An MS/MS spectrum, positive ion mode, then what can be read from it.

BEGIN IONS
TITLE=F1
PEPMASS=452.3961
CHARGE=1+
435.3690 105 C24H51O6+ loss of NH3
239.1494 64 C10H23O6+
227.2006 999 C14H27O2+
133.0859 113
103.0755 24
89.0598 236
85.1013 78 C6H13+
83.0855 25
END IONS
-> [M+NH4]+ of C24H50O6; a weak lead is CCCCCCCCCCCCCCOCCOCCOCCOCCOCCO or something close to it. Class: Organooxygen compounds. A better scan would help confirm this. (p = 0.51). Elutes at 6.9 min.
Possible structures for C24H50O6 [M+NH4]+ (probability): CCCCCCCCCCCCCCOCCOCCOCCOCCOCCO 18% | something else 82%

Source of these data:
Species named by the depositors: Homo sapiens
MS platform: Q Exactive
This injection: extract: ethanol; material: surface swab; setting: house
Dataset: Homechem LCMS data
Repository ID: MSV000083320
